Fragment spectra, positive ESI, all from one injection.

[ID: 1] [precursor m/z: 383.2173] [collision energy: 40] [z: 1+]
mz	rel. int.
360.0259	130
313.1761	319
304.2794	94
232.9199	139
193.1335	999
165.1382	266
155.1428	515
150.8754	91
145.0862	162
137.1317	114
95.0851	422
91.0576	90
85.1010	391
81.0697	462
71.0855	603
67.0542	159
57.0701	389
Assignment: Tentative formulas, best first: C19H31N2O6+ (78% of fragment height). Top candidate: [M+H]+ of C19H30N2O6. If C19H31N2O6+: main product ions: 313.1761 C15H25N2O5+, 193.1335 C11H17N2O+, 165.1382 C10H17N2+, 155.1428 C10H19O+, 145.0862 C7H13O3+, 137.1317 C10H17+, 95.0851 C7H11+, 85.1010 C6H13+, 81.0697 C6H9+, 71.0855 C5H11+, 67.0542 C5H7+, 57.0701 C4H9+. The spectrum may be mixed. RT 1437 s.

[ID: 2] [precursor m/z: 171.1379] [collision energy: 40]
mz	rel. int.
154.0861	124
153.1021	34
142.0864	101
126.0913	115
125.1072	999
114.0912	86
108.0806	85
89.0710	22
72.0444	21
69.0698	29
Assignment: Tentative composition C10H19O2+. The spectrum may be mixed. RT 1434 s.

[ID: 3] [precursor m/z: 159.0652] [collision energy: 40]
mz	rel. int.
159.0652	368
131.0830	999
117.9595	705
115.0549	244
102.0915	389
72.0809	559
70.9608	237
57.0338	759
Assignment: Tentative composition C7H11O4+. This scan alone may not settle the call. RT 1433 s.

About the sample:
Instrument: Thermo Q Exactive HF-X Orbitrap
Sample metadata: run type: pooled QC; method: data-dependent MS/MS, positive mode; material: Brain; chromatography: HILIC; SeQuant ZIC- pHILIC (150 x 2.1mm,5um)
Project: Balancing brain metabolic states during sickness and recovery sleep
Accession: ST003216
